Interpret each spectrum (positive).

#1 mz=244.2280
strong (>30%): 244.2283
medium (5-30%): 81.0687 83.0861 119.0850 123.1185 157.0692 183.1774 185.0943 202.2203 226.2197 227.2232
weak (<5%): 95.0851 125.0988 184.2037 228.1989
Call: Composition C14H30NO2+; not identified further. A better scan would help confirm this. Observed at 317 s.

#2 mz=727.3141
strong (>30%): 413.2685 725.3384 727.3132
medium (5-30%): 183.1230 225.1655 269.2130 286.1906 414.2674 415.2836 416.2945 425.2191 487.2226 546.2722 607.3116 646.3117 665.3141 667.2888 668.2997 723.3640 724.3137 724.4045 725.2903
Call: Tentative composition C33H52NaO16+. This ion alone may not settle the call. Observed at 326 s.

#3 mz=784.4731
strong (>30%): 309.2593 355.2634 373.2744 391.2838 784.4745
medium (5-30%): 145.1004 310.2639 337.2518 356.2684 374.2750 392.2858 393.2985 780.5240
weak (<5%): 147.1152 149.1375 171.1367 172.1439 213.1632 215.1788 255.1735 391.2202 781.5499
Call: Tentative composition C36H72NaO16+. What was isolated is the M+1 isotope of that ion. Estimated probability 0.72. Observed at 302 s.

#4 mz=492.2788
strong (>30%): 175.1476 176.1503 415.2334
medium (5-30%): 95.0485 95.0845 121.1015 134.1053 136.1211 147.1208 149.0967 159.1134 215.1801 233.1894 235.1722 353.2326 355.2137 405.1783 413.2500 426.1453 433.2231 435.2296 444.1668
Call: Composition C23H42NO10+; not identified further. A better scan would help confirm this. Estimated probability 0.92. Observed at 319 s.
Peak formulas, by exact mass: 95.0485: C6H7O+; 95.0845: C7H11+; 121.1015: C9H13+; 149.0967: C10H13O+; 175.1476: C13H19+; 215.1801: C16H23+; 233.1894: C16H25O+; 353.2326: C20H33O5+; 355.2137: C22H29NO3+•; 413.2500: C22H37O7+; 415.2334: C21H35O8+

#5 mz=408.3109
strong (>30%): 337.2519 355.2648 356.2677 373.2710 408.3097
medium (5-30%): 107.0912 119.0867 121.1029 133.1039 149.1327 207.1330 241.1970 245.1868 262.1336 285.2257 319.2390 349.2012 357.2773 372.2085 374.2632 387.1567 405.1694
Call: Composition C24H42NO4+; not identified further. A better scan would help confirm this. Observed at 324 s.

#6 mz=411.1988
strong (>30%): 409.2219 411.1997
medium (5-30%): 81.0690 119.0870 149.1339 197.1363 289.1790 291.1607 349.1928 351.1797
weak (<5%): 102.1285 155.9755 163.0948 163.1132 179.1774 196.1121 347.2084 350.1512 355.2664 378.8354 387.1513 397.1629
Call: Tentative composition C19H32NaO8+. A better scan would help confirm this. Observed at 310 s.

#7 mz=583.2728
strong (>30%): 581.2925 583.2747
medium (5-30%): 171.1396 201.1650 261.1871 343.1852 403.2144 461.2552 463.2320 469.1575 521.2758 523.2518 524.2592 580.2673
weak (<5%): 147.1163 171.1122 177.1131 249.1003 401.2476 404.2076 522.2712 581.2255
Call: Tentative composition C27H44NaO12+. A better scan would help confirm this. Observed at 329 s.

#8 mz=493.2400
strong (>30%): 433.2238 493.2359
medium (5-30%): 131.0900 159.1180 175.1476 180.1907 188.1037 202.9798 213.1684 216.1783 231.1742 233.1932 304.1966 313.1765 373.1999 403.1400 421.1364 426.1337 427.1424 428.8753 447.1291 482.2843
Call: Losses from the precursor: C6H12O6 to 313.1765. No formula scored well. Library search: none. Observed at 314 s.

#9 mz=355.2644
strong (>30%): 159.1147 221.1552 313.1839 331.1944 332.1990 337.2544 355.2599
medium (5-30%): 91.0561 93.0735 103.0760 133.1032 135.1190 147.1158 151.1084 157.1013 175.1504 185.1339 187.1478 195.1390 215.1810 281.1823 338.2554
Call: Composition C24H35O2+; not identified further. A better scan would help confirm this. Some main peaks are unassigned, so the spectrum may be mixed. Observed at 324 s.

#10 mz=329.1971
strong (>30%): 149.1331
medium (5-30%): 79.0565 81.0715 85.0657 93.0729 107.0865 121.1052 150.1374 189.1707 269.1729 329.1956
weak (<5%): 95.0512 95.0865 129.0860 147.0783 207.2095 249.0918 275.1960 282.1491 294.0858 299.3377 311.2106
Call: Likely formula C17H28O6 ([M+H]+, ion C17H29O6+). A better scan would help confirm this. Estimated probability 0.88. Observed at 313 s.
Peak formulas, by exact mass: 85.0657: C5H9O+; 149.1331: C11H17+; 207.2095: C15H27+; 269.1729: C15H25O4+; 329.1956: C17H29O6+ (precursor)

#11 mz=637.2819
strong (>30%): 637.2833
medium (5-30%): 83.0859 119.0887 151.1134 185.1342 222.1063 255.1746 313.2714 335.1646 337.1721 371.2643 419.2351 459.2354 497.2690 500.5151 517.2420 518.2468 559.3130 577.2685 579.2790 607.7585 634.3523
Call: Tentative composition C30H46NaO13+. A better scan would help confirm this. Observed at 312 s.

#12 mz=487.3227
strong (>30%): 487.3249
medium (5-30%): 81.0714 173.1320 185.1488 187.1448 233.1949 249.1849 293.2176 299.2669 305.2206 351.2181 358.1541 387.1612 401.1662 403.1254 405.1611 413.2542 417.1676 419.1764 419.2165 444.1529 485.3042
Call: Low-mass fragments fit 173.1320 C13H17+. No formula scored well. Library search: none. Observed at 320 s.

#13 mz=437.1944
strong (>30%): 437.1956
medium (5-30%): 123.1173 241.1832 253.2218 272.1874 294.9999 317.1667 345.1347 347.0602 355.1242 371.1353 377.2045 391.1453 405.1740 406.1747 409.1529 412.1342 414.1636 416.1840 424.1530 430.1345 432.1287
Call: Tentative composition C24H30NaO6+. A better scan would help confirm this. Observed at 311 s.

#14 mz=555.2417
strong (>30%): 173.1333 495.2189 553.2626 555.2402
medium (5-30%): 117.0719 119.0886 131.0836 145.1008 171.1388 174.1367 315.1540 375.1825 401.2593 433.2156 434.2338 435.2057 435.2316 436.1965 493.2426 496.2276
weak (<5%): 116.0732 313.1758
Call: Tentative composition C25H40NaO12+. This ion alone may not settle the call. Observed at 306 s.

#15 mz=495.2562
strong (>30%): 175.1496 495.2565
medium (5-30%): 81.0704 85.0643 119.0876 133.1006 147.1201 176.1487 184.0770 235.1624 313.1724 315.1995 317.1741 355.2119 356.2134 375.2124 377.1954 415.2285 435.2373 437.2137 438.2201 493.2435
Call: Low-mass fragments fit 81.0704 C6H9+. No formula scored well. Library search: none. Observed at 321 s.

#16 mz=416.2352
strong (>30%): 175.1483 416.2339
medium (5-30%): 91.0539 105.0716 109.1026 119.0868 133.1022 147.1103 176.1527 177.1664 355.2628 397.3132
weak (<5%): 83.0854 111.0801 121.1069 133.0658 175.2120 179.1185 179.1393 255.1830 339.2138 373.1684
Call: Likely formula C23H33N3O2S ([M+H]+, ion C23H34N3O2S+). A better scan would help confirm this. Estimated probability 0.76. Observed at 327 s.
Peak formulas, by exact mass: 91.0539: C7H7+; 175.1483: C13H19+; 416.2339: C23H34N3O2S+ (precursor)
Candidates for C23H33N3O2S [M+H]+, with the chance of each: Cc1cc(C(C)(C)C)cc(C)c1CN1CCN(c2ccc(S(N)(=O)=O)cc2)CC1 (11%); none of these (89%)

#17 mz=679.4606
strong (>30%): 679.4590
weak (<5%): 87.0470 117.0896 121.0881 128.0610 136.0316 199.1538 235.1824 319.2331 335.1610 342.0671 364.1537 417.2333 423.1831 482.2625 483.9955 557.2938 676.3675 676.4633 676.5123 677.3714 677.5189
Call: Composition C33H68NaO12+; not identified further. This ion alone may not settle the call. Observed at 318 s.

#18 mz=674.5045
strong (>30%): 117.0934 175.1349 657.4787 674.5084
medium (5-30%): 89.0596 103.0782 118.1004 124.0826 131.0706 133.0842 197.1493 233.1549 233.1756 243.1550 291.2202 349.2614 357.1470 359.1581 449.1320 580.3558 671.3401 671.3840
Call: Composition C33H72NO12+; not identified further. A better scan would help confirm this. Observed at 318 s.

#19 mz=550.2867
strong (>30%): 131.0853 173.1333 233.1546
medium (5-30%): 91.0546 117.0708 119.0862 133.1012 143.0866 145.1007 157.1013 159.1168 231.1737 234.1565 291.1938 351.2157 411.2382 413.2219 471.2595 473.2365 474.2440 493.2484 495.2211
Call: Tentative composition C25H44NO12+. A better scan would help confirm this. Estimated probability 0.81. Observed at 306 s.
Peak formulas, by exact mass: 91.0546: C7H7+; 119.0862: C9H11+; 131.0853: C10H11+; 145.1007: C11H13+; 157.1013: C12H13+; 159.1168: C12H15+; 231.1737: C16H23O+; 233.1546: C15H21O2+; 291.1938: C18H27O3+; 351.2157: C20H31O5+; 411.2382: C22H35O7+; 471.2595: C24H39O9+; 473.2365: C23H37O10+; 474.2440: C23H38O10+•

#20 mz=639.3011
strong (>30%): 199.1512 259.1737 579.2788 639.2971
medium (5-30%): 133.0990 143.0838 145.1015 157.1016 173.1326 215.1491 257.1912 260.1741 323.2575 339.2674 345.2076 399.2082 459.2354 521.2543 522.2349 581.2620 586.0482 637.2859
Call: Tentative composition C30H48NaO13+. A better scan would help confirm this. Observed at 319 s.

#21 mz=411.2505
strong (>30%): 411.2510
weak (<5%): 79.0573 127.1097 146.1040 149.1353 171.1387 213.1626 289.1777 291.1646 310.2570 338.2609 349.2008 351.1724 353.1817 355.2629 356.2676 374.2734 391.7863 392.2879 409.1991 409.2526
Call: Tentative composition C24H36NaO4+. A better scan would help confirm this. Observed at 307 s.

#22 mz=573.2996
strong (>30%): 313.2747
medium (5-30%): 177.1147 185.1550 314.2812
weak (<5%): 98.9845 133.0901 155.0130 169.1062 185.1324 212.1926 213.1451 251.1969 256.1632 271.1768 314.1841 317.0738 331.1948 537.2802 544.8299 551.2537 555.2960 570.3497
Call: Tentatively the lipid LPI 16:0 (C25H49O12P, [M+H]+). A better scan would help confirm this. Estimated probability 0.68. Observed at 319 s.
Peak formulas, by exact mass: 313.2747: C19H37O3+; 537.2802: C25H46O10P+

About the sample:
Sample origin: Homo sapiens
MS platform: maXis
Study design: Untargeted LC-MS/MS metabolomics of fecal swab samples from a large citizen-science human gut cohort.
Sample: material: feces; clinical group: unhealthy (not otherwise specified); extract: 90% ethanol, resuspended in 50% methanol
Project: AmericanGut3K dataset
